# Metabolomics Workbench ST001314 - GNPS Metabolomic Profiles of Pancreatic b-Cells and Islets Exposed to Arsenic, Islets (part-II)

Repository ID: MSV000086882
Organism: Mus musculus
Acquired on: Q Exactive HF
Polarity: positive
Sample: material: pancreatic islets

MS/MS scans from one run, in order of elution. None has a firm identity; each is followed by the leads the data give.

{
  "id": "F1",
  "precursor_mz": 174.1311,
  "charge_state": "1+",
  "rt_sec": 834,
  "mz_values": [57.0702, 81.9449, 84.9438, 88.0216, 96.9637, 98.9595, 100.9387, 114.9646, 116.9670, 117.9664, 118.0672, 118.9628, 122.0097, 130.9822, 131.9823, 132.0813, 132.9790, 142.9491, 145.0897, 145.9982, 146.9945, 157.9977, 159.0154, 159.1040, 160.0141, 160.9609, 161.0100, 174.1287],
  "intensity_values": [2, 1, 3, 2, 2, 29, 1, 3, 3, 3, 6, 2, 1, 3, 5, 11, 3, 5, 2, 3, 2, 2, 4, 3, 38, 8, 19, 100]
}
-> Neutral losses: C4H8 to 118.0672. Formula: undetermined. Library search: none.

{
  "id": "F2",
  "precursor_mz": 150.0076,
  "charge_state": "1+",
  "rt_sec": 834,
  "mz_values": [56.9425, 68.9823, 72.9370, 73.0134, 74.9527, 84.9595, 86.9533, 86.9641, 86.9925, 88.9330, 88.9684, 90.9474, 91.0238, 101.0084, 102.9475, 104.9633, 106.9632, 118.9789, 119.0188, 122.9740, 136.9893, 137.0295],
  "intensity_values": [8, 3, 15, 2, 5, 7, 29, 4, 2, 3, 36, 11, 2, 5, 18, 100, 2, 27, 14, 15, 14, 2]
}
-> Likely inorganic or metal-containing ion.

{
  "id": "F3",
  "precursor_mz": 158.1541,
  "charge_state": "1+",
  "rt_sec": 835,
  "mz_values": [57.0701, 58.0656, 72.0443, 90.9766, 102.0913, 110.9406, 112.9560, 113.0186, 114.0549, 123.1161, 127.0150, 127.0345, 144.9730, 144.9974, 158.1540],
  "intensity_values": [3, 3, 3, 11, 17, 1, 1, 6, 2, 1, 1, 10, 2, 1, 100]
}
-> Best ion formula, uncertain: C9H20NO+.

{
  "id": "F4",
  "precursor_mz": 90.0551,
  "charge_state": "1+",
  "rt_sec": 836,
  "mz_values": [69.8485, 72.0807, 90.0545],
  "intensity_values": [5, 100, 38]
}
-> Composition C3H8NO2+; not identified further. A better scan would help confirm this.

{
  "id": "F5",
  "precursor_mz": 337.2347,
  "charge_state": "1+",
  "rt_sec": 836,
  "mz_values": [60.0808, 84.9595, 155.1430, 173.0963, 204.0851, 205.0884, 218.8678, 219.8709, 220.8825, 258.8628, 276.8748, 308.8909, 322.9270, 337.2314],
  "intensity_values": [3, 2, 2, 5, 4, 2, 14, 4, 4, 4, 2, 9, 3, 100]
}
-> Best ion formula, uncertain: C18H34NaO4+. A better scan would help confirm this.

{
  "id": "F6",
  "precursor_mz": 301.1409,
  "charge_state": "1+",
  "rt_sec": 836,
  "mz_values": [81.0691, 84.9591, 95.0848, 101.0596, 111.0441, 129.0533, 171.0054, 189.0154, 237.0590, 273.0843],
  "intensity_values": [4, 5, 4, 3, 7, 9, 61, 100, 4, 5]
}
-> Ranked ion formulas (unconfirmed): C11H26O7P+, score 0.43; C16H22NaO4+, score 0.08. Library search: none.

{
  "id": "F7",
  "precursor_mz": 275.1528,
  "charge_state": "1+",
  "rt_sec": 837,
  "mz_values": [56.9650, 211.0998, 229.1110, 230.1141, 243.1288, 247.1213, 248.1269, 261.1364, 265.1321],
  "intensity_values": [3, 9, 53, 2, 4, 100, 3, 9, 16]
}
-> Likely metal adduct ion.

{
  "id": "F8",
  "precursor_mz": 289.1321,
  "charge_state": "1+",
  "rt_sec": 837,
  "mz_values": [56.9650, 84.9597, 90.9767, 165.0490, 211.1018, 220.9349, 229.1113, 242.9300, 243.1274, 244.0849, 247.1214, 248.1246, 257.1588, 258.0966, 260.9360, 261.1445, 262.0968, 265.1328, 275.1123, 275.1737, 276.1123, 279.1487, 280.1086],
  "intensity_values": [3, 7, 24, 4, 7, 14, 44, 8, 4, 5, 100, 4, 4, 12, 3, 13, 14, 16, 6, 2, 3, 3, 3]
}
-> Neutral losses: C2H2O to 247.1214, C2H4O2 to 229.1113. Ranked ion formulas (unconfirmed): C11H21N4O3S+, score 0.10. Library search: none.

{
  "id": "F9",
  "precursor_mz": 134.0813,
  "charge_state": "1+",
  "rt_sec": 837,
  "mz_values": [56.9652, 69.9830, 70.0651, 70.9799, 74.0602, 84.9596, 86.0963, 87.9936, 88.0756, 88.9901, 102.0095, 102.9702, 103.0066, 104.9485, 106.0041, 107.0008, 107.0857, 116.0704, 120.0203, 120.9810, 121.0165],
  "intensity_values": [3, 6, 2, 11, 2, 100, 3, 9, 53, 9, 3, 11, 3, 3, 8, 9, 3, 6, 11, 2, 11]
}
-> Ion C5H12NO3+, likely [M+H]+ of C5H11NO3; structure open. Some main peaks are unassigned, so the spectrum may be mixed.

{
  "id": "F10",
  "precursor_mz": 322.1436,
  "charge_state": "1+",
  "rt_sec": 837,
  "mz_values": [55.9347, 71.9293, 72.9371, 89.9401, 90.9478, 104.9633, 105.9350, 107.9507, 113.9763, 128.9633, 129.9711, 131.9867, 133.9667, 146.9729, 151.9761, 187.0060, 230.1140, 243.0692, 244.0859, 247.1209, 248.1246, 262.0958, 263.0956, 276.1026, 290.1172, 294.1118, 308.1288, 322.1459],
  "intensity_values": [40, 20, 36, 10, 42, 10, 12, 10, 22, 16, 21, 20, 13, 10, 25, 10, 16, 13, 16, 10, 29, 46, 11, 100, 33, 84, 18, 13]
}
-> Best ion formula, uncertain: C20H20NO3+. Some main peaks are unassigned, so the spectrum may be mixed.

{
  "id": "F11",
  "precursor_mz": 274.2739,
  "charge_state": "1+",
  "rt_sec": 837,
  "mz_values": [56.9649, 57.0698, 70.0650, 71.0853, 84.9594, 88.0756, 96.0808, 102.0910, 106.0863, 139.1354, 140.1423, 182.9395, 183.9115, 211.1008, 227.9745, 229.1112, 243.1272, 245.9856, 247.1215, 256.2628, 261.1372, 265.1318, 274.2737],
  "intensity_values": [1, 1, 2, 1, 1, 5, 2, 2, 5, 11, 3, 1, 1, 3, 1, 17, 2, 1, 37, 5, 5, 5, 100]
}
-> Composition C16H36NO2+; not identified further.

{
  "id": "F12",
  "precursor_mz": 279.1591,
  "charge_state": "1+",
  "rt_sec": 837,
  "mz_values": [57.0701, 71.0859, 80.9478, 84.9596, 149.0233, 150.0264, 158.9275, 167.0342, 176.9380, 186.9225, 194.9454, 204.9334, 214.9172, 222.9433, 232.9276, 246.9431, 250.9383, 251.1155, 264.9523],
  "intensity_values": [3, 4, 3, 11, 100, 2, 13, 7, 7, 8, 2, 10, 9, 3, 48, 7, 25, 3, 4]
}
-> Ion C16H23O4+, likely [M+H]+ of C16H22O4; structure open. Class: Benzene and substituted derivatives.
Peak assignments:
- 149.0233 C8H5O3+
- 167.0342 C8H7O4+
Candidates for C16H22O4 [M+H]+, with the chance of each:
- Octyl hydrogen phthalate, CCCCCCCCOC(=O)c1ccccc1C(=O)O 0.10
- Diisobutyl phthalate, CC(C)COC(=O)c1ccccc1C(=O)OCC(C)C 0.10
- MEHP, CCCCC(CC)COC(=O)c1ccccc1C(=O)O 0.07
- Dibutyl phthalate, CCCCOC(=O)c1ccccc1C(=O)OCCCC 0.05
- other 0.68

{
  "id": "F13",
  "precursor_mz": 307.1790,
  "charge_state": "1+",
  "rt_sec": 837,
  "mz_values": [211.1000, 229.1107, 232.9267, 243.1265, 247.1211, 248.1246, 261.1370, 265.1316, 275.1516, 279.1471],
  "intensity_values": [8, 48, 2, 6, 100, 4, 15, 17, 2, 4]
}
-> Likely metal adduct ion.

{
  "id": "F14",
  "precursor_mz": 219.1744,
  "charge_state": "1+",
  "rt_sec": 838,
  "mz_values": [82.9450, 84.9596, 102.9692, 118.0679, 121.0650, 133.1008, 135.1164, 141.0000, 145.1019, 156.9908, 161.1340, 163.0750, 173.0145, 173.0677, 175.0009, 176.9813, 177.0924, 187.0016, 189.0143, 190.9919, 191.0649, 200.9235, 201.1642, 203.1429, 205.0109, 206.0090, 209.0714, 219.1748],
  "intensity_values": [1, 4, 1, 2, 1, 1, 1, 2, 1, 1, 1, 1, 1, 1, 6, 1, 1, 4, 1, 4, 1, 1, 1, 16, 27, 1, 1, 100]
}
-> Best ion formula, uncertain: C15H23O+.

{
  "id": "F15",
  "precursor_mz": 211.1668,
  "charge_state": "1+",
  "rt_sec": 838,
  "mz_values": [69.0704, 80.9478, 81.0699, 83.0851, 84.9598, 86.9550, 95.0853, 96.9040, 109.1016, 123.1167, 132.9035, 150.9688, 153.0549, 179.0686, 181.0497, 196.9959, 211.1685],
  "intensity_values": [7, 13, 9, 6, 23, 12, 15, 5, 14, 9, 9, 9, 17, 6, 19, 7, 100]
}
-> Formula: undetermined. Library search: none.
